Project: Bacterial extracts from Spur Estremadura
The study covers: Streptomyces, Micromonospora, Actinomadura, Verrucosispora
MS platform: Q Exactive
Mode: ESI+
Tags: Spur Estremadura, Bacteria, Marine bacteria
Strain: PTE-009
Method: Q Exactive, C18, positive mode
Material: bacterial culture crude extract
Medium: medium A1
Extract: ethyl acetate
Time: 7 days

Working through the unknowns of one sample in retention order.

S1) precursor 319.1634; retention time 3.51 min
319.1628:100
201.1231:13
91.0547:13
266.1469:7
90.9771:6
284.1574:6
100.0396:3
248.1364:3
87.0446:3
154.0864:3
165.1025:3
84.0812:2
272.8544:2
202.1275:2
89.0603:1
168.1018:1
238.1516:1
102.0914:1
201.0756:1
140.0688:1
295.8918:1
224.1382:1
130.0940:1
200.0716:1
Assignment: C15H24N2NaO4+; most likely C15H24N2O4 as [M+Na]+. No structure assigned. This ion alone may not settle the call.
Peak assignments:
  319.1628: precursor
  200.0716: C12H10NO2+
  165.1025: C9H13N2O+
  154.0864: C8H12NO2+
  140.0688: C5H11NNaO2+
  102.0914: C5H12NO+
  100.0396: C4H6NO2+
  91.0547: C7H7+
  87.0446: C4H7O2+
  84.0812: C5H10N+

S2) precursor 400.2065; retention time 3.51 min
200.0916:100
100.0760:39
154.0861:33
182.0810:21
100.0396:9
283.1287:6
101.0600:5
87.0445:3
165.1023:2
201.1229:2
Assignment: Ion formula probably C18H30N3O7+.
Peak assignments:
  283.1287: C13H19N2O5+
  200.0916: C9H14NO4+
  182.0810: C9H12NO3+
  154.0861: C8H12NO2+
  101.0600: C5H9O2+
  100.0760: C5H10NO+
  100.0396: C4H6NO2+

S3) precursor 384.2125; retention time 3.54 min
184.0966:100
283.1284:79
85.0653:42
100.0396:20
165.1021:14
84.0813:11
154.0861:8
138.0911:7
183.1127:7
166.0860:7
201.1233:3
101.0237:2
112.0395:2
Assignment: Ion formula probably C18H30N3O6+.
Peak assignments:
  283.1284: C13H19N2O5+
  184.0966: C9H14NO3+
  183.1127: C9H15N2O2+
  166.0860: C9H12NO2+
  165.1021: C9H13N2O+
  154.0861: C8H12NO2+
  138.0911: C8H12NO+
  100.0396: C4H6NO2+
  85.0653: C5H9O+
  84.0813: C5H10N+

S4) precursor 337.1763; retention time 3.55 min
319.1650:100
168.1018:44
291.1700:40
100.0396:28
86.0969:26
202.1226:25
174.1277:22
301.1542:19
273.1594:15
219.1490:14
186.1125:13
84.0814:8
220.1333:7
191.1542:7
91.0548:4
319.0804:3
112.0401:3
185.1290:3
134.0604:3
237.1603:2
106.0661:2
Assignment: Losses from the precursor: H2O to 319.1650, 2 H2O to 301.1542, CH2O2 to 291.1700, CH2O2 + H2O to 273.1594. Formula candidates: C17H25N2O5+ (score 0.77, explains 98%). Top candidate: [M+H]+ of C17H24N2O5. Assuming C17H25N2O5+: fragments: 319.1650 C17H23N2O4+, 301.1542 C17H21N2O3+, 291.1700 C16H23N2O3+, 273.1594 C16H21N2O2+, 220.1333 C13H18NO2+, 219.1490 C13H19N2O+, 202.1226 C13H16NO+, 191.1542 C12H19N2+, 186.1125 C9H16NO3+, 174.1277 C12H16N+, 168.1018 C9H14NO2+, 100.0396 C4H6NO2+, 91.0548 C7H7+, 86.0969 C5H12N+, 84.0814 C5H10N+.

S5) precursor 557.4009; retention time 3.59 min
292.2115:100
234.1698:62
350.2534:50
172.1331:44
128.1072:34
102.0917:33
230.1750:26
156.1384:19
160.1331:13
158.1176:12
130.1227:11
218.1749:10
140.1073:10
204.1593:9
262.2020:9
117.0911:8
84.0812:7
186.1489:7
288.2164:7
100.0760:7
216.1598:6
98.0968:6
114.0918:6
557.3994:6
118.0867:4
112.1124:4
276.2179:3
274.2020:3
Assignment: Fragments with one fitting formula: 98.0968 C6H12N+, 84.0812 C5H10N+.

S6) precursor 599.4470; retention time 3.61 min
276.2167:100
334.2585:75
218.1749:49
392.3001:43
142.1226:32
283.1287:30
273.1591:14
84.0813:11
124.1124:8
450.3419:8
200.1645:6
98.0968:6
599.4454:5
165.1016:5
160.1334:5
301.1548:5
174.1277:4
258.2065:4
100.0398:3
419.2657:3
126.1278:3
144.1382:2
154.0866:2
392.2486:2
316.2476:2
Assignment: Fragments with one fitting formula: 98.0968 C6H12N+, 84.0813 C5H10N+.

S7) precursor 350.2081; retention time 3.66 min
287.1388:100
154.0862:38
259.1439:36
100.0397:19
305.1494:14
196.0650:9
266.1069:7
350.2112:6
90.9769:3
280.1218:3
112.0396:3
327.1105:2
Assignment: Ion formula probably C18H28N3O4+.
Peak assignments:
  350.2112: precursor
  305.1494: C16H21N2O4+
  287.1388: C16H19N2O3+
  259.1439: C15H19N2O2+
  154.0862: C8H12NO2+
  100.0397: C4H6NO2+

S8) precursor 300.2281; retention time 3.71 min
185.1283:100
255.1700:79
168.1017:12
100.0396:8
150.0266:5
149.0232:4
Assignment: Losses from the precursor: C2H7N to 255.1700. Formula candidates: C15H30N3O3+ (score 0.59, explains 83%). Top candidate: [M+H]+ of C15H29N3O3. Assuming C15H30N3O3+: fragments: 255.1700 C13H23N2O3+, 185.1283 C9H17N2O2+, 168.1017 C9H14NO2+, 149.0232 C8H5O3+, 100.0396 C4H6NO2+.

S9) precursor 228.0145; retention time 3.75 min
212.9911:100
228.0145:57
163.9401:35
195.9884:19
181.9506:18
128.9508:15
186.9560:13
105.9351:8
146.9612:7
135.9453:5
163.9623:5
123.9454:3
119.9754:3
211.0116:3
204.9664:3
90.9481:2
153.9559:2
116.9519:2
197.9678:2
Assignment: Reads as inorganic or metal-containing ion.

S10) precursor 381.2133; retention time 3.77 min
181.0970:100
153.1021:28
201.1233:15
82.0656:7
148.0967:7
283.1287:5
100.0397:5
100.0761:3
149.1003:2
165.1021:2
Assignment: Fragments with one fitting formula: 148.0967 C6H14NO3+. Formula candidates: C18H29N4O5+ (score 0.12, explains 96%).

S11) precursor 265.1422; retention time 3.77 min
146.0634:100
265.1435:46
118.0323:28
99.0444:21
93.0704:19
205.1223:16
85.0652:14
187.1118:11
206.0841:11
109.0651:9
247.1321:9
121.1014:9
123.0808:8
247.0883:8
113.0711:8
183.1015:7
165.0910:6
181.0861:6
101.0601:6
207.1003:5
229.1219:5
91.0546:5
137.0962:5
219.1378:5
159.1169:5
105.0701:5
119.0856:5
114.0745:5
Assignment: Ion formula probably C15H21O4+.

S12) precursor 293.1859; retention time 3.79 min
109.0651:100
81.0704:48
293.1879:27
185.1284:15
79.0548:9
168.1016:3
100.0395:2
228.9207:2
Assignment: C16H25N2O3+; most likely C16H24N2O3 as [M+H]+. No structure assigned.
Peak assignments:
  293.1879: precursor
  185.1284: C9H17N2O2+
  109.0651: C7H9O+
  81.0704: C6H9+
  79.0548: C6H7+

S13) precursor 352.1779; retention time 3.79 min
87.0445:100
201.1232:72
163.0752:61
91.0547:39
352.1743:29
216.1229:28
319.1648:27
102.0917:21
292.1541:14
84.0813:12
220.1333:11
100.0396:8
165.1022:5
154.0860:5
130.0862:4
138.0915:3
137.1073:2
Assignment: C18H26NO6+; most likely C18H25NO6 as [M+H]+. No structure assigned.
Chance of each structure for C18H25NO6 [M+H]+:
  CC(=O)OCCN(CCOC(C)=O)CCOC(=O)Cc1ccccc1 (in silico) (21%)
  something else (79%)
Peak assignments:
  352.1743: precursor
  292.1541: C16H22NO4+
  220.1333: C13H18NO2+
  216.1229: C10H18NO4+
  163.0752: C10H11O2+
  154.0860: C8H12NO2+
  102.0917: C5H12NO+
  100.0396: C4H6NO2+
  91.0547: C7H7+
  87.0445: C4H7O2+
  84.0813: C5H10N+

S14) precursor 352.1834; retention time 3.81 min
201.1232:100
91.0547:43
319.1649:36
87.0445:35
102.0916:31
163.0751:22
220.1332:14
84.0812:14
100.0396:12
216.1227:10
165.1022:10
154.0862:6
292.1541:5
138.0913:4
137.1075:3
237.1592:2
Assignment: Fragments with one fitting formula: 87.0445 C4H7O2+, 84.0812 C5H10N+.

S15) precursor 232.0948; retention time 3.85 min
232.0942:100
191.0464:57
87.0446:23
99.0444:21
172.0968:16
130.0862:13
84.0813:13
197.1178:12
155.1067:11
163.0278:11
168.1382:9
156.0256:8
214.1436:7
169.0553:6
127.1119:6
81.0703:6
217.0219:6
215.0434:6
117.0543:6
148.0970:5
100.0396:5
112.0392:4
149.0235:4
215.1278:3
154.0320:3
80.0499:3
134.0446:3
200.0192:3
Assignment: Fragments with one fitting formula: 148.0970 C6H14NO3+, 117.0543 C5H9O3+, 87.0446 C4H7O2+, 84.0813 C5H10N+. Possible markers: 84.0813 (lysine or pipecolate immonium).
